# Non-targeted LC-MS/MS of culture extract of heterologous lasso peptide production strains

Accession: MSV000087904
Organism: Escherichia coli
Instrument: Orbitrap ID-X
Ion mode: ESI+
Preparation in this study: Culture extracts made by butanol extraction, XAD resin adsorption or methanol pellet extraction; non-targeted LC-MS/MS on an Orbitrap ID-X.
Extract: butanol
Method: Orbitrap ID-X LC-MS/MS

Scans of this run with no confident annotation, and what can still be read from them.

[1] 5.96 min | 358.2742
75.0592:4  91.0541:100[C7H7+]  99.0802:7[C6H11O+]  112.8415:4  148.1183:4
177.0259:4  237.7845:4  266.2128:25  291.1998:4  339.8930:5
358.2756:36[C23H36NO2+ precursor]
ID: Ion formula probably C23H36NO2+.

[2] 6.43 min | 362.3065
91.0540:100[C7H7+]  252.2322:5[C16H30NO+]  254.2478:15[C16H32NO+]  270.2430:28[C16H32NO2+ loss of C7H8]  362.3051:41[C23H40NO2+ precursor]
ID: Likely C[N+](C)(CCCCCCCCCCCCCC(=O)O)Cc1ccccc1 or a close isomer (C23H40NO2, [M]+).
Chance of each structure for C23H40NO2 [M]+: C[N+](C)(CCCCCCCCCCCCCC(=O)O)Cc1ccccc1, p=80%; not listed, p=20%

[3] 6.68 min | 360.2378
91.0541:100[C7H7+]  96.0443:6[C5H6NO+]  126.0549:6[C6H8NO2+]  144.0655:18[C6H10NO3+]  268.2271:30[C16H30NO2+ loss of C2H4O4]
294.2058:2
ID: Ion formula probably C18H34NO6+. This scan alone may not settle the call.

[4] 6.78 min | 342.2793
91.0540:100[C7H7+]  250.2167:22[C16H28NO+ loss of C7H8]  342.2793:23[C23H36NO+ precursor]
ID: Ion formula C23H36NO+; adduct and structure open.

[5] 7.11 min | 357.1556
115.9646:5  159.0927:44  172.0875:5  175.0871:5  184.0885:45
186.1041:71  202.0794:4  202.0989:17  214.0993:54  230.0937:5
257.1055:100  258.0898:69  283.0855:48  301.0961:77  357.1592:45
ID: Likely formula C18H20N4O4 ([M+H]+, ion C18H21N4O4+).

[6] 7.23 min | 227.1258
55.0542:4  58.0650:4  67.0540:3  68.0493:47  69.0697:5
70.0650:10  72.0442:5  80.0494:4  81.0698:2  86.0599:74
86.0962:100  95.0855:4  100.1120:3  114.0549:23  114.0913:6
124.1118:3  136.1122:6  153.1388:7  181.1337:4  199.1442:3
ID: Low-mass fragments fit 153.1388 C9H17N2+, 136.1122 C9H14N+, 86.0962 C5H12N+, 70.0650 C4H8N+, 68.0493 C4H6N+. Commonly read as 86.0962 (leucine or isoleucine immonium), though other structures fit. Formula candidates: C8H15N6O2+ 0.11.

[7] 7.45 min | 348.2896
91.0538:100[C7H7+]  256.2268:24[C15H30NO2+ loss of C7H8]  348.2893:29[C22H38NO2+ precursor]
ID: Likely formula C22H38NO2 ([M]+, ion C22H38NO2+).
Chance of each structure for C22H38NO2 [M]+: C[N+](C)(CCCCCCCCCCCCC(=O)O)Cc1ccccc1 (in silico), p=14%; not listed, p=86%

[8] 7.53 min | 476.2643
69.0337:9[C4H5O+]  81.0336:4  89.0599:7  91.0550:4  117.0705:37[C9H9+]
119.0862:100[C9H11+]  129.0555:8[C6H9O3+]  133.0655:7[C9H9O+]  135.0812:41[C9H11O+]  151.0765:16
158.0332:4  221.0706:4  223.1513:5  267.1409:5  281.1392:4
431.2120:7
ID: Ion formula C26H38NO7+; adduct and structure open. This scan alone may not settle the call.

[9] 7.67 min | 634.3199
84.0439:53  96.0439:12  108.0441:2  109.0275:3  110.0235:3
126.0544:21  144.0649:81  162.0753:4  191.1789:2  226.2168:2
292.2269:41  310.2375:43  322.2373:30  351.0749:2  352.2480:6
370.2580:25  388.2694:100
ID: Low-mass fragments fit 144.0649 C6H10NO3+, 126.0544 C6H8NO2+, 96.0439 C5H6NO+, 84.0439 C4H6NO+. Commonly read as 84.0439 (glutamate or glutamine fragment), though other structures fit. Formula candidates: C31H49NNaO11+ 0.20.

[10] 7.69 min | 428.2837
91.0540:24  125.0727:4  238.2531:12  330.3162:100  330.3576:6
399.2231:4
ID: Formula candidates: C23H42NO4S+ 0.55. Top candidate: [M+H]+ of C23H41NO4S. Under C23H42NO4S+: assigned ions: 330.3162 C23H40N+, 238.2531 C16H32N+, 91.0540 C7H7+.

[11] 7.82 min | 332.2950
91.0541:100[C7H7+]  240.2321:29[C15H30NO+ loss of C7H8]  332.2942:29[C22H38NO+ precursor]
ID: Likely formula C22H37NO ([M+H]+, ion C22H38NO+).

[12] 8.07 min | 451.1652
71.0490:3  82.9889:6[H4O3P+]  83.0487:45[C5H7O+]  117.0096:39  135.0203:14[C4H8O3P+]
147.0201:17[C5H8O3P+]  165.0308:67[C5H10O4P+]  175.0152:63[C6H8O4P+]  181.0262:9[C5H10O5P+]  227.0471:11[C10H12O4P+]
231.0778:17[C10H16O4P+]  275.0679:23  313.1196:10[C15H22O5P+]  321.0291:14[C11H15O7P2+]  331.1301:100
339.0393:17[C11H17O8P2+]  347.0820:3  377.0916:25[C15H23O7P2+ loss of C4H10O]  387.1919:6  395.1024:47[C15H25O8P2+ loss of C4H8]
433.1530:4[C19H31O7P2+ loss of H2O]  451.1641:5[C19H33O8P2+ precursor]
ID: Ion formula probably C19H33O8P2+.

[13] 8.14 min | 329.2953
91.0540:100[C7H7+]  237.2332:26[C15H29N2+ loss of C7H8]  329.2962:30[C22H37N2+ precursor]
ID: Likely formula C22H36N2 ([M+H]+, ion C22H37N2+). Class: Benzene and substituted derivatives.

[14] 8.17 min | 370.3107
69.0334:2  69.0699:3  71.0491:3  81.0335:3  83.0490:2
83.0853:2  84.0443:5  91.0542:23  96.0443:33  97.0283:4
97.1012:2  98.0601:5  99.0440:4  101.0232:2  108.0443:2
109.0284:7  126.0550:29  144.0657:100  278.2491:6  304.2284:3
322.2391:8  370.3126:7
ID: Ion formula probably C25H40NO+. This ion alone may not settle the call. Much of the strong signal is not assigned to this ion.

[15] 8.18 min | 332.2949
65.5244:5  91.0546:100[C7H7+]  149.2059:5  222.6449:5  240.2342:20
332.2986:16
ID: Ion formula C22H38NO+; adduct and structure open.

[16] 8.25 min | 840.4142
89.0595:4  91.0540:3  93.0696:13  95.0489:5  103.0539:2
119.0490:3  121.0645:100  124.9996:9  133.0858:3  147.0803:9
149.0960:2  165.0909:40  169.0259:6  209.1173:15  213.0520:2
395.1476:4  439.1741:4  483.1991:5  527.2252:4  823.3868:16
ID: Mass differences fit NH3 to 823.3868. Low-mass fragments fit 165.0909 C10H13O2+, 121.0645 C8H9O+, 93.0696 C7H9+.

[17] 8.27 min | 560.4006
73.0283:3  75.0437:4  85.1011:3  87.0439:11[C4H7O2+]  89.0595:100[C4H9O2+]
101.0596:7[C5H9O2+]  104.1389:2  119.0703:3  131.0707:6[C6H11O3+]  133.0858:52[C6H13O3+]
175.0959:4[C8H15O4+]  177.1121:20[C8H17O4+]  215.1289:3  265.1648:4  283.1764:13
348.6786:2  431.2509:6  543.3754:8
ID: Likely formula C26H54O11 ([M+NH4]+, ion C26H58NO11+). Class: Organooxygen compounds.
Chance of each structure for C26H54O11 [M+NH4]+: CC(CO)OCC(C)OCC(C)OCC(C)OCC(C)OCC(C)OCCOCCOCCOCCO (in silico), p=12%; CC(O)COC(C)COC(C)COC(C)COC(C)COC(C)COCCOCCOCCOCCO (in silico), p=4%; not listed, p=84%

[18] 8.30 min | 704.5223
81.0712:9  82.8790:4  83.0865:6  89.0555:6  89.0614:13
93.0711:5  95.0874:17  97.1020:5[C7H13+]  109.1029:5  121.0671:11
133.0883:5  197.7948:4  466.8902:4  563.4122:5  563.5178:100
608.5357:3
ID: Likely formula C38H74NO8P ([M+H]+, ion C38H75NO8P+). Class: Glycerophospholipids.
Chance of each structure for C38H74NO8P [M+H]+: CCCCCCCCCCCCCCCC(=O)OCC(COP(=O)(O)OCCN)OC(=O)CCCCCCCC1CC1CCCCCC, p=11%; CCCCCCCCCCCCCCCC(=O)OC(COC(=O)CCCCCCCC1CC1CCCCCC)COP(=O)(O)OCCN, p=5%; not listed, p=84%

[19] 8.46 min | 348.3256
91.0541:100[C7H7+]  92.0575:8  238.2530:2  240.2685:5[C16H34N+]  255.2512:3
256.2628:26[C16H34NO+ loss of C7H8]  348.3244:41[C23H42NO+ precursor]
ID: Likely formula C23H42NO ([M]+, ion C23H42NO+). Class: Benzene and substituted derivatives.
Chance of each structure for C23H42NO [M]+: CCCCCCCCCCCCC(O)C[N+](C)(C)Cc1ccccc1 (in silico), p=16%; not listed, p=84%

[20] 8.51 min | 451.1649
83.0487:35[C5H7O+]  117.0095:29  135.0200:9[C4H8O3P+]  147.0203:9[C5H8O3P+]  147.1164:3
165.0307:46[C5H10O4P+]  175.0152:57[C6H8O4P+]  181.0254:13[C5H10O5P+]  227.0472:6[C10H12O4P+]  231.0780:10[C10H16O4P+]
275.0676:17  283.1096:4  313.1195:7[C15H22O5P+]  321.0288:9[C11H15O7P2+]  331.1301:100
339.0410:8  369.1789:4  377.0921:22[C15H23O7P2+ loss of C4H10O]  387.1932:24  395.1023:25[C15H25O8P2+ loss of C4H8]
433.1531:13[C19H31O7P2+ loss of H2O]  451.1655:21[C19H33O8P2+ precursor]
ID: Ion formula probably C19H33O8P2+.

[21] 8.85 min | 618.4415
80.0542:4  85.0647:2  87.0438:22[C4H7O2+]  89.0594:100[C4H9O2+]  101.0595:11[C5H9O2+]
102.0672:3  117.0910:3  119.0700:4  124.0804:2  129.0908:3
131.0699:4  133.0858:54[C6H13O3+]  147.1016:3  153.1015:3  175.0966:3
177.1122:15[C8H17O4+]  221.1382:2  239.1492:2  415.2576:2  601.4093:3
ID: Likely formula C29H60O12 ([M+NH4]+, ion C29H64NO12+). Class: Organooxygen compounds.
Chance of each structure for C29H60O12 [M+NH4]+: CC(CO)OCC(C)OCC(C)OCC(C)OCC(C)OCC(C)OCC(C)OCCOCCOCCOCCO (in silico), p=10%; not listed, p=90%

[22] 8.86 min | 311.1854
83.0488:3  97.0645:2  107.0480:2  111.0435:11[C6H7O2+]  125.0591:5[C7H9O2+]
135.0434:3  153.0540:14[C8H9O3+]  163.1117:3  181.0492:4[C9H9O4+]  181.1217:5[C11H17O2+]
191.1068:5[C12H15O2+]  209.0945:3  209.1170:100[C12H17O3+]  237.1120:34[C13H17O4+ loss of C4H10O]  255.1229:3
ID: Likely formula C17H26O5 ([M+H]+, ion C17H27O5+).
